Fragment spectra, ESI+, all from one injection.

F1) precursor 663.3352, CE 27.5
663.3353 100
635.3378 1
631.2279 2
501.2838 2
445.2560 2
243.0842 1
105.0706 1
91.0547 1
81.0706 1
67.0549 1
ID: Losses from the precursor: C6H10O5 to 501.2838. Small ions: 91.0547 C7H7+. Commonly read as 91.0547 (benzyl or tropylium), though other structures fit.

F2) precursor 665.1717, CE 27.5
271.0599 100 C15H11O5+
153.0182 4
85.0290 3
ID: Tentatively Apigenin 7-(6''-malonylneohesperidoside), CC1OC(OC2C(Oc3cc(O)c4c(=O)cc(-c5ccc(O)cc5)oc4c3)OC(COC(=O)CC(=O)O)C(O)C2O)C(O)C(O)C1O or a related isomer (C30H32O17, [M+H]+). Class: Flavonoids. Confidence 0.52.
Structure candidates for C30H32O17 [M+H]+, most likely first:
- Apigenin 7-(6''-malonylneohesperidoside), CC1OC(OC2C(Oc3cc(O)c4c(=O)cc(-c5ccc(O)cc5)oc4c3)OC(COC(=O)CC(=O)O)C(O)C2O)C(O)C(O)C1O: 0.29
- none of these: 0.71

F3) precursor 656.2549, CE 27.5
193.0861 100 C11H13O3+
179.0703 5 C10H11O3+
165.0911 11 C10H13O2+
150.0678 6
147.0442 5 C9H7O2+
137.0598 5 C8H9O2+
133.0649 16 C9H9O+
118.0416 10 C8H6O+•
105.0703 10 C8H9+
91.0547 5 C7H7+
ID: Ion formula probably C30H42NO15+. Confidence 0.82.

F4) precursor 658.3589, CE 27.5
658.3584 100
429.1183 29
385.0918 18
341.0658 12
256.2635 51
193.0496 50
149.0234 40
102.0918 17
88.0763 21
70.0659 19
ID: Ranked ion formulas (unconfirmed): C36H52NO10+, score 0.55. Assuming C36H52NO10+: peaks explained: 429.1183 C22H21O9+, 385.0918 C20H17O8+, 341.0658 C18H13O7+, 256.2635 C16H34NO+, 193.0496 C10H9O4+, 149.0234 C8H5O3+.

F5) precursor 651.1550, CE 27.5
271.0599 100 C15H11O5+
153.0182 4
ID: Ion formula probably C29H31O17+. Confidence 0.90.

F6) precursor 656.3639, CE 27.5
459.2742 100 C27H39O6+
441.2638 48
215.1431 32 C15H19O+
125.0963 18 C8H13O+
117.0702 27 C9H9+
97.1017 23 C7H13+
91.0548 16 C7H7+
79.0549 20 C6H7+
67.0550 19 C5H7+
55.0551 19 C4H7+
ID: Ion C33H54NO12+, likely [M+NH4]+ of C33H50O12; structure open. Confidence 0.81.

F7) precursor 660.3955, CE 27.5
463.3056 100 C27H43O6+
269.1749 54 C15H25O4+
149.1326 19 C11H17+
121.1014 12 C9H13+
107.0860 19 C8H11+
93.0705 32 C7H9+
81.0706 44 C6H9+
79.0550 19 C6H7+
69.0707 12 C5H9+
67.0551 36 C5H7+
ID: Ion C33H58NO12+, likely [M+NH4]+ of C33H54O12; structure open. Confidence 0.81.

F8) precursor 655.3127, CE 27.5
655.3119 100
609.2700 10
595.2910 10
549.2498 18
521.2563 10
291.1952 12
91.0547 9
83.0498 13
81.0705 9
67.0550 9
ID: Losses from the precursor: C2H6O to 609.2700, C2H4O2 to 595.2910. Small ions: 91.0547 C7H7+. Commonly read as 91.0547 (benzyl or tropylium), though other structures fit.

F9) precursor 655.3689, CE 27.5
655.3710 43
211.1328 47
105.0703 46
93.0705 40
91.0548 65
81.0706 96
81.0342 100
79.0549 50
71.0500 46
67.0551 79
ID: Small ions: 105.0703 C8H9+, 91.0548 C7H7+. Commonly read as 91.0548 (benzyl or tropylium), though other structures fit.

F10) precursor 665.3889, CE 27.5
275.2006 52 C18H27O2+
109.1016 57 C8H13+
95.0861 30 C7H11+
93.0704 39 C7H9+
91.0548 40 C7H7+
81.0706 54 C6H9+
81.0342 45 C5H5O+
79.0549 41 C6H7+
69.0343 29 C4H5O+
67.0550 100 C5H7+
ID: Ion formula probably C36H57O11+. Confidence 0.81.

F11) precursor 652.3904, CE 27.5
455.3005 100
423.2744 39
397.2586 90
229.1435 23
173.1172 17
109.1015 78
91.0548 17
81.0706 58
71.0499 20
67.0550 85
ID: Small ions: 173.1172 C9H17O3+, 109.1015 C8H13+, 91.0548 C7H7+. Commonly read as 91.0548 (benzyl or tropylium), though other structures fit.

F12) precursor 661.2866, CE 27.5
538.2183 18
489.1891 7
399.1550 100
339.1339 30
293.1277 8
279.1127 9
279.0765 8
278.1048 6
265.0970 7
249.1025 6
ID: Unassigned.

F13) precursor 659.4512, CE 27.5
335.2577 100 C21H35O3+
107.0495 50 C7H7O+
105.0703 49 C8H9+
95.0860 58 C7H11+
95.0497 46 C6H7O+
93.0704 67 C7H9+
91.0548 66 C7H7+
81.0706 79 C6H9+
79.0549 73 C6H7+
67.0550 100 C5H7+
ID: Ion C39H63O8+, likely [M+H]+ of C39H62O8; structure open. Confidence 0.77.

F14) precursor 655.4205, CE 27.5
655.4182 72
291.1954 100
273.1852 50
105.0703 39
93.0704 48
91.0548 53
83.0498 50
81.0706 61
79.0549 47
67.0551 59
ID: Small ions: 105.0703 C8H9+, 93.0704 C7H9+, 91.0548 C7H7+. Commonly read as 91.0548 (benzyl or tropylium), though other structures fit.

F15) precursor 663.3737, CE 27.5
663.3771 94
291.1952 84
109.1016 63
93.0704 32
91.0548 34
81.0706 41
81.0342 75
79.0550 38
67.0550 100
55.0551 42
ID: Small ions: 109.1016 C8H13+, 93.0704 C7H9+, 91.0548 C7H7+. Commonly read as 91.0548 (benzyl or tropylium), though other structures fit.

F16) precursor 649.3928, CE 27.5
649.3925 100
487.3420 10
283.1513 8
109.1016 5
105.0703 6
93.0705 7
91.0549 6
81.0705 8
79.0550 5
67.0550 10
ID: Losses from the precursor: C6H10O5 to 487.3420. Small ions: 109.1016 C8H13+, 105.0703 C8H9+, 93.0705 C7H9+.

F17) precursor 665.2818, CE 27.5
665.2802 6 C34H41N4O10+ (precursor)
633.2552 5 C33H37N4O9+ loss of CH4O
525.2067 7
524.2029 100 C27H30N3O8+
464.1813 6 C25H26N3O6+
446.1713 9 C25H24N3O5+
299.0551 5 C16H11O6+
263.1176 5 C17H15N2O+
251.1177 6 C16H15N2O+
249.1025 7 C16H13N2O+
ID: Ion C34H41N4O10+, likely [M+H]+ of C34H40N4O10; structure open. Confidence 0.74.

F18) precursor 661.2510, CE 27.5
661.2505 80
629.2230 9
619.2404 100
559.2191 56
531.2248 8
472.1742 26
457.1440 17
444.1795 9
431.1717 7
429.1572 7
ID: Ranked ion formulas (unconfirmed): C34H37N4O10+, score 0.14. Losses from the precursor: C2H2O to 619.2404.

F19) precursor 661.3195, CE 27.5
661.3205 100 C33H50NaO12+ (precursor)
633.3247 1 C32H50NaO11+ loss of CO
619.2432 3
559.2180 1
499.2657 4 C27H40NaO7+
472.1762 1
457.1525 1
443.2391 3
243.0849 1 C9H16NaO6+
91.0549 1 C7H7+
ID: Ion formula probably C33H50NaO12+. Confidence 0.86.

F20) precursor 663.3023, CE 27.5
540.2343 15 C28H34N3O8+
508.2080 32 C27H30N3O7+
399.1553 4 C21H23N2O6+
367.1288 21 C20H19N2O5+
339.1339 24 C19H19N2O4+
327.1339 17 C18H19N2O4+
287.0550 100 C15H11O6+
279.1128 4
265.0971 4 C16H13N2O2+
153.0183 5 C7H5O4+
ID: Ion C35H43N4O9+, likely [M+H]+ of C35H42N4O9; structure open. Confidence 0.75.

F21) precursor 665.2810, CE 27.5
510.2234 42 C27H32N3O7+
508.2079 96 C27H30N3O7+
369.1444 59 C20H21N2O5+
368.1364 48 C20H20N2O5+•
367.1292 34 C20H19N2O5+
336.1105 59 C19H16N2O4+•
323.1388 67 C19H19N2O3+
309.1232 47 C18H17N2O3+
291.1127 38 C18H15N2O2+
263.1180 100 C17H15N2O+
ID: Ion C34H41N4O10+, likely [M+H]+ of C34H40N4O10; structure open. Confidence 0.77.

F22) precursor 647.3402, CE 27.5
647.3398 100 C33H52NaO11+ (precursor)
485.2864 2 C27H42NaO6+
429.2602 2 C24H38NaO5+
145.1012 1 C11H13+
119.0859 1 C9H11+
109.1018 1 C8H13+
105.0703 1 C8H9+
81.0704 1 C6H9+
79.0549 1 C6H7+
67.0551 2 C5H7+
ID: Ion C33H52NaO11+, likely [M+Na]+ of C33H52O11; structure open. Confidence 0.79.

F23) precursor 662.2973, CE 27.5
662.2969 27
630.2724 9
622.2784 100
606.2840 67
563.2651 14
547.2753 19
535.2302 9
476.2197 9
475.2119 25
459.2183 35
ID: Ranked ion formulas (unconfirmed): C32H49NNaO10S+, score 0.22. Losses from the precursor: C8H13NO5 to 459.2183.

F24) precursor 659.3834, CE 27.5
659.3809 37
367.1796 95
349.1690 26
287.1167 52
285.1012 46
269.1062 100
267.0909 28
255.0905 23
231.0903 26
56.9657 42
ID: No confident match or formula.

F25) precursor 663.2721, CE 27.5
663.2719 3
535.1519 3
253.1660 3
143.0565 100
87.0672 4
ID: Ranked ion formulas (unconfirmed): C27H43N4O15+, score 0.48.

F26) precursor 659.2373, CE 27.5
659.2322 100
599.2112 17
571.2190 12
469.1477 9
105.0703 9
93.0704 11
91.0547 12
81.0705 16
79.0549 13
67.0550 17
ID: Small ions: 105.0703 C8H9+, 93.0704 C7H9+, 91.0547 C7H7+. Commonly read as 91.0547 (benzyl or tropylium), though other structures fit.

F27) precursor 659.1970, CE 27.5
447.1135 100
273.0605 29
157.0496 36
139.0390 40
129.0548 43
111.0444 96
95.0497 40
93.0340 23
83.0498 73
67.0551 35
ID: Small ions: 157.0496 C7H9O4+, 139.0390 C7H7O3+, 129.0548 C6H9O3+, 111.0444 C6H7O2+, 95.0497 C6H7O+, 93.0340 C6H5O+.

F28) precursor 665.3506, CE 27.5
665.3505 100 C33H54NaO12+ (precursor)
453.2094 14 C21H34NaO9+
109.1017 6 C8H13+
107.0860 5 C8H11+
93.0704 8 C7H9+
91.0548 5 C7H7+
81.0706 12 C6H9+
81.0342 6 C5H5O+
79.0549 5 C6H7+
67.0551 12 C5H7+
ID: Ion C33H54NaO12+, likely [M+Na]+ of C33H54O12; structure open. Confidence 0.76.

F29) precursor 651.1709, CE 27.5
287.0549 100 C15H11O6+
203.0703 31 C12H11O3+
171.0441 2
171.0288 2
160.0521 2
153.0182 6 C7H5O4+
143.0481 2
115.0545 4 C9H7+
ID: Ion formula probably C33H31O14+. Class: Flavonoids. Confidence 0.79.

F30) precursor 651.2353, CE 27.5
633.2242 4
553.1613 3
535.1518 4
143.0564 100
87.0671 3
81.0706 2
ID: Ranked ion formulas (unconfirmed): C25H39N4O16+, score 0.17.

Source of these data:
Organism listed for the study: Wisteria sinensis
MS platform: Q Exactive
Study: Reference metabolome of Wisteria sinensis, several tissues, redundant spectra removed
